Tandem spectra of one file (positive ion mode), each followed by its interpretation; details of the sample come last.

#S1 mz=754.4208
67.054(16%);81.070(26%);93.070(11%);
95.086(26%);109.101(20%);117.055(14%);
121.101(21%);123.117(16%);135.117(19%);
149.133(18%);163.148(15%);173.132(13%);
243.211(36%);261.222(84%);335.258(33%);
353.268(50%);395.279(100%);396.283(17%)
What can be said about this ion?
Fragments with one fitting formula: 173.132 C13H17+, 163.148 C12H19+, 149.133 C11H17+, 135.117 C10H15+, 123.117 C9H15+, 117.055 C5H9O3+, 109.101 C8H13+, 95.086 C7H11+, 93.070 C7H9+, 81.070 C6H9+, 67.054 C5H7+. No formula scored well. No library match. RT = 332 s

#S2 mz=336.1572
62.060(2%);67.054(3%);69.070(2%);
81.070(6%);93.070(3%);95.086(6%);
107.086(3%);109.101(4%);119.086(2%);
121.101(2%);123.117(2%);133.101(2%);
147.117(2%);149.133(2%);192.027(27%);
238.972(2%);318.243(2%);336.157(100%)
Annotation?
Fragments with one fitting formula: 149.133 C11H17+, 147.117 C11H15+, 133.101 C10H13+, 123.117 C9H15+, 119.086 C9H11+, 109.101 C8H13+, 107.086 C8H11+, 95.086 C7H11+, 93.070 C7H9+, 81.070 C6H9+, 69.070 C5H9+, 67.054 C5H7+, 62.060 C2H8NO+. No formula scored well. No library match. RT = 332 s

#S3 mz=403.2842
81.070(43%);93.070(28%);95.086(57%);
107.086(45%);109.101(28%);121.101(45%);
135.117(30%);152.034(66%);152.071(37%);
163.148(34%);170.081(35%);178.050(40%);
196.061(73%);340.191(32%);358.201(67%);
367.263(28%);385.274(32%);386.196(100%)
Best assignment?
Composition C25H39O4+; not identified further. RT = 334 s.
Peaks: 81.070: C6H9+; 93.070: C7H9+; 95.086: C7H11+; 107.086: C8H11+; 109.101: C8H13+; 135.117: C10H15+; 163.148: C12H19+; 367.263: C25H35O2+ (2 H2O lost); 385.274: C25H37O3+ (H2O lost)

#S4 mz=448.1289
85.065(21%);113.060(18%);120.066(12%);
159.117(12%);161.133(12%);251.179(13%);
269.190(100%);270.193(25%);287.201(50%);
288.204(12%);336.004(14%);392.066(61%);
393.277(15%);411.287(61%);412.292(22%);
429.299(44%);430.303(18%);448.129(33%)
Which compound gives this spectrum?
Losses from the precursor: C4H8 to 392.066. Fragments with one fitting formula: 161.133 C12H17+, 159.117 C12H15+, 120.066 C4H10NO3+, 113.060 C6H9O2+, 85.065 C5H9O+. No formula scored well. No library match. RT = 335 s

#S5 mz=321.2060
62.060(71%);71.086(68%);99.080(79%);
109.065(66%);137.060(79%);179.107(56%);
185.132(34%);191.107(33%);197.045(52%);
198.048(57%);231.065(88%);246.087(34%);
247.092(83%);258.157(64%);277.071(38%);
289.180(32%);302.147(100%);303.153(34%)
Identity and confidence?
Ion formula probably C19H29O4+. RT = 335 s.
Peaks: 71.086: C5H11+; 99.080: C6H11O+; 109.065: C7H9O+; 137.060: C8H9O2+; 179.107: C11H15O2+; 185.132: C14H17+; 191.107: C12H15O2+; 289.180: C18H25O3+ (CH4O lost)

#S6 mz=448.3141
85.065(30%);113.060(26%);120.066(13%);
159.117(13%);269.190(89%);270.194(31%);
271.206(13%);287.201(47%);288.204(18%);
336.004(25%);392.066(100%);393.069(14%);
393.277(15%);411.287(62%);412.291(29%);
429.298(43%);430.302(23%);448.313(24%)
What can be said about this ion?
Ion formula probably C27H43O5+. What was isolated is the M+1 isotope of that ion. RT = 336 s

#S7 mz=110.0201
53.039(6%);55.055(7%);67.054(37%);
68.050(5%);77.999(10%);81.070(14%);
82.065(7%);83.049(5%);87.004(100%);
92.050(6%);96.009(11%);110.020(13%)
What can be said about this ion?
No formula scored well. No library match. RT = 336 s

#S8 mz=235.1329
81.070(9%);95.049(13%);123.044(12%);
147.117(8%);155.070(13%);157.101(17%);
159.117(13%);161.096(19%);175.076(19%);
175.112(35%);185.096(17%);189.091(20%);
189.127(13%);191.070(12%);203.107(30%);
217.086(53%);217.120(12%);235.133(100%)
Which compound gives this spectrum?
Composition C14H19O3+; not identified further. RT = 337 s.
Structure candidates for C14H18O3 [M+H]+, most likely first: 4-but-2-en-2-yl-3-methoxy-2,6-dimethyl-7aH-furo[2,3-b]pyran, CC=C(C)C1=C2C(OC)=C(C)OC2OC(C)=C1 (0.07); COC12OC(=O)C=C1CCC1CCC2C=C1C (0.03); other (0.90)
Peaks: 81.070: C6H9+; 95.049: C6H7O+; 123.044: C7H7O2+; 147.117: C11H15+ (C3H4O3 lost); 155.070: C8H11O3+ (C6H8 lost); 157.101: C12H13+ (C2H6O3 lost); 159.117: C12H15+ (C2H4O3 lost); 161.096: C11H13O+ (C3H6O2 lost); 175.076: C11H11O2+ (C3H8O lost); 175.112: C12H15O+ (C2H4O2 lost); 185.096: C13H13O+ (CH6O2 lost); 189.091: C12H13O2+ (C2H6O lost); 189.127: C13H17O+ (CH2O2 lost); 191.070: C11H11O3+ (C3H8 lost); 203.107: C13H15O2+ (CH4O lost); 235.133: C14H19O3+ (precursor)

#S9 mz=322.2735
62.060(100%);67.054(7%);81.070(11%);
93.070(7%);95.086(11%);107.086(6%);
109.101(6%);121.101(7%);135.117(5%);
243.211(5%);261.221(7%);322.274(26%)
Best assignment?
A weak lead: NAE 18:3, C20H35NO2, [M+H]+. RT = 337 s.
Peaks: 62.060: C2H8NO+; 67.054: C5H7+; 81.070: C6H9+; 93.070: C7H9+; 95.086: C7H11+; 107.086: C8H11+; 109.101: C8H13+; 135.117: C10H15+; 243.211: C18H27+ (C2H9NO2 lost); 261.221: C18H29O+ (C2H7NO lost); 322.274: C20H36NO2+ (precursor)

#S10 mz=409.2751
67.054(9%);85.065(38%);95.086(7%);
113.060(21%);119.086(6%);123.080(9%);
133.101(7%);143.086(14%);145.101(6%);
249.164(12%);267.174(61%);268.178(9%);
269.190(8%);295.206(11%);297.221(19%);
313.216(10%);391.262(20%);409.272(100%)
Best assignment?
Ion formula probably C27H37O3+. RT = 337 s.
Peaks: 67.054: C5H7+; 85.065: C5H9O+; 95.086: C7H11+; 113.060: C6H9O2+; 119.086: C9H11+; 123.080: C8H11O+; 133.101: C10H13+; 143.086: C11H11+; 145.101: C11H13+; 249.164: C19H21+; 267.174: C19H23O+; 269.190: C19H25O+; 295.206: C21H27O+; 297.221: C21H29O+; 313.216: C21H29O2+ (C6H8O lost); 391.262: C27H35O2+ (H2O lost); 409.272: C27H37O3+ (precursor)

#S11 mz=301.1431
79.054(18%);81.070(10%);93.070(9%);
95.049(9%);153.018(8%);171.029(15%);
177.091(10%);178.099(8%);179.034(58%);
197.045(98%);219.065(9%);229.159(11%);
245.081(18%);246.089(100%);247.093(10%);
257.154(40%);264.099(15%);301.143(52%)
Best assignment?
Ion formula probably C18H21O4+. RT = 338 s.
Peaks: 79.054: C6H7+; 81.070: C6H9+; 93.070: C7H9+; 95.049: C6H7O+; 153.018: C7H5O4+; 177.091: C11H13O2+; 179.034: C9H7O4+; 219.065: C12H11O4+ (C6H10 lost); 229.159: C16H21O+ (C2O3 lost); 245.081: C14H13O4+ (C4H8 lost); 246.089: C14H14O4+•; 257.154: C17H21O2+ (CO2 lost); 301.143: C18H21O4+ (precursor)

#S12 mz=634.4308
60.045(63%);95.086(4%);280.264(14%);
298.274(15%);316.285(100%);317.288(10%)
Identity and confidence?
Ranked ion formulas (unconfirmed): C36H60NO8+, score 0.74. Under C36H60NO8+: fragments: 316.285 C18H38NO3+, 298.274 C18H36NO2+, 280.264 C18H34NO+, 95.086 C7H11+, 60.045 C2H6NO+. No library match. RT = 338 s

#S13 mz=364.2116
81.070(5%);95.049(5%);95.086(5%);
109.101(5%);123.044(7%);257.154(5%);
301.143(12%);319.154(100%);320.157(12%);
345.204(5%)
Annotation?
Ion formula probably C20H30NO5+. RT = 338 s.
Peaks: 81.070: C6H9+; 95.049: C6H7O+; 95.086: C7H11+; 109.101: C8H13+; 123.044: C7H7O2+; 257.154: C17H21O2+; 301.143: C18H21O4+ (C2H9NO lost); 319.154: C18H23O5+ (C2H7N lost)

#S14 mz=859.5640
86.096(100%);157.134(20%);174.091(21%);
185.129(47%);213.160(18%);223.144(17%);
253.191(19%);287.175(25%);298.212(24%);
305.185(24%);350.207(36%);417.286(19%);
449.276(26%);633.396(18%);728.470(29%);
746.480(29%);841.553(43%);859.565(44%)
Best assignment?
Losses from the precursor: H2O to 841.553. Fragments with one fitting formula: 157.134 C8H17N2O+, 86.096 C5H12N+. Commonly read as 86.096 (leucine or isoleucine immonium), though other structures fit. No formula scored well. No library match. RT = 339 s

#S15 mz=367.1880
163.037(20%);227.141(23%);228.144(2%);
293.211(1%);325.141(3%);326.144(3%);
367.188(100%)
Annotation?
Likely formula C21H28O4 ([M+Na]+, ion C21H28NaO4+). RT = 340 s.
Structure candidates for C21H28O4 [M+Na]+, most likely first: CC1CC(=O)C2=C(O1)OC1(C)CCC3C(C)(C)C=CC(=O)C3(C)C1C2 (0.16); CC1CC2=C(CC3C(C)(CCC4C(C)(C)C=CC(=O)C43C)O2)C(=O)O1 (0.09); CC(C=O)=CCCC(C)C1=CCC2(C)OC3=C(CC12)C(=O)CCC3O (0.05); other (0.70)
Peaks: 163.037: C7H8NaO3+; 227.141: C14H20NaO+; 325.141: C18H22NaO4+ (C3H6 lost); 367.188: C21H28NaO4+ (precursor)

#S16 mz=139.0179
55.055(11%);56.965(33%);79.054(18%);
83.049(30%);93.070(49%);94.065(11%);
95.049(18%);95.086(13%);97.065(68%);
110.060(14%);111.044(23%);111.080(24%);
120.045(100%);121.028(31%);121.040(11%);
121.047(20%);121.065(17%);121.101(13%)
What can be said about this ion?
Likely calcium adduct ion: CaC4H7N2O+. A better scan would help confirm this. RT = 340 s

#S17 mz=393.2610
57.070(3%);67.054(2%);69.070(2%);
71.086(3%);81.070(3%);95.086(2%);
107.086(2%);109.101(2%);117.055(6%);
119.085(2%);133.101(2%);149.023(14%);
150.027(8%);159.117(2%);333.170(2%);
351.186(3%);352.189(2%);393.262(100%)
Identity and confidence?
Likely formula C21H38O5 ([M+Na]+, ion C21H38NaO5+). Another ion of the same compound would help confirm this. RT = 341 s.
Peaks: 57.070: C4H9+; 67.054: C5H7+; 69.070: C5H9+; 71.086: C5H11+; 81.070: C6H9+; 95.086: C7H11+; 107.086: C8H11+; 109.101: C8H13+; 117.055: C5H9O3+; 119.085: C9H11+; 133.101: C10H13+; 159.117: C12H15+; 393.262: C21H38NaO5+ (precursor)

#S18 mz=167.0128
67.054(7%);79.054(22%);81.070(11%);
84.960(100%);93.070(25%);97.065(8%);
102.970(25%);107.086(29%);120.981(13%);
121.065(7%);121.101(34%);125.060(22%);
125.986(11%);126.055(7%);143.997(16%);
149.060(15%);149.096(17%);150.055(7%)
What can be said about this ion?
Likely calcium adduct ion: CaC5H7N2O2+. A better scan would help confirm this. RT = 341 s

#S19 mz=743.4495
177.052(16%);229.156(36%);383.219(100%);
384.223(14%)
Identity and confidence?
Ion formula probably C44H64NaO8+. RT = 342 s.
Peaks: 177.052: C8H10NaO3+; 229.156: C14H22NaO+; 383.219: C22H32NaO4+

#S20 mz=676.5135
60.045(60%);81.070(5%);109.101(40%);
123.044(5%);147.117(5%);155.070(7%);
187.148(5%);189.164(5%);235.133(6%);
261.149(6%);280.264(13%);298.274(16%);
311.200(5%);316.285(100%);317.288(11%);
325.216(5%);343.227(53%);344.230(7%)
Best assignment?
Ranked ion formulas (unconfirmed): C40H70NO7+, score 0.54. If right, neutral C40H69NO7, [M+H]+. Under C40H70NO7+: fragment formulas: 343.227 C22H31O3+, 325.216 C22H29O2+, 316.285 C18H38NO3+, 311.200 C21H27O2+, 298.274 C18H36NO2+, 280.264 C18H34NO+, 261.149 C16H21O3+, 235.133 C14H19O3+, 189.164 C14H21+, 187.148 C14H19+, 155.070 C8H11O3+, 147.117 C11H15+, 123.044 C7H7O2+, 109.101 C8H13+, 81.070 C6H9+, 60.045 C2H6NO+. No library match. RT = 343 s

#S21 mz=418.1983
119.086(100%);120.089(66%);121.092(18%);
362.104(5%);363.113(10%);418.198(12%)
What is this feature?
Ion formula probably C24H29NNaO4+. Another ion of the same compound would help confirm this. RT = 344 s.
Peaks: 119.086: C9H11+; 418.198: C24H29NNaO4+ (precursor)

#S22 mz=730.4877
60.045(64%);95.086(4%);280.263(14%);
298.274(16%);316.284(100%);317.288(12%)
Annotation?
Fragments with one fitting formula: 60.045 C2H6NO+. Ranked ion formulas (unconfirmed): C42H68NO9+, score 0.34. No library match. RT = 344 s

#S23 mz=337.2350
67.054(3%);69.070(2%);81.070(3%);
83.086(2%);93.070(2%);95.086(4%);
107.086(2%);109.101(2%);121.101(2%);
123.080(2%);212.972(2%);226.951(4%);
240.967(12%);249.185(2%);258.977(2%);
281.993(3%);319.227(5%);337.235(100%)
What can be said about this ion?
Ion formula probably C18H34NaO4+. RT = 345 s

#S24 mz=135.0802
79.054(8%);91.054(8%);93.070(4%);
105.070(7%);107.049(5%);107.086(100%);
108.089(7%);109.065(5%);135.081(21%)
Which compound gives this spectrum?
Likely formula C9H10O ([M+H]+, ion C9H11O+). RT = 345 s.
Structure candidates for C9H10O [M+H]+, most likely first: 3,4-Dimethylbenzaldehyde, Cc1ccc(C=O)cc1C (0.15); 2,4-Dimethylbenzaldehyde, Cc1ccc(C=O)c(C)c1 (0.07); 3,5-Dimethylbenzaldehyde, Cc1cc(C)cc(C=O)c1 (0.04); other (0.74)
Peaks: 79.054: C6H7+ (C3H4O lost); 91.054: C7H7+ (C2H4O lost); 93.070: C7H9+ (C2H2O lost); 105.070: C8H9+ (CH2O lost); 107.049: C7H7O+ (C2H4 lost); 107.086: C8H11+ (CO lost); 109.065: C7H9O+ (C2H2 lost); 135.081: C9H11O+ (precursor)

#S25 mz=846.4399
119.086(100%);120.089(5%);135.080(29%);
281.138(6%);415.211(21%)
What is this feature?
Ion formula probably C48H64NO12+. Another ion of the same compound would help confirm this. RT = 345 s.
Peaks: 119.086: C9H11+; 135.080: C9H11O+; 281.138: C15H21O5+; 415.211: C24H31O6+

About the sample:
Organism: Alternaria
MS platform: Q Exactive
Study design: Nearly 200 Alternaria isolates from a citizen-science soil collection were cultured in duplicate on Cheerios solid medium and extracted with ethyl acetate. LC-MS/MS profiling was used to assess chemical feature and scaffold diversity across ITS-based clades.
Time: 3 weeks
Method: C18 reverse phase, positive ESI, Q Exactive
Extract: ethyl acetate
Material: fungal culture extract
Dataset: Chemical and Genetic Fungal Diversity
Keywords: LCMS, ALTERNARIA
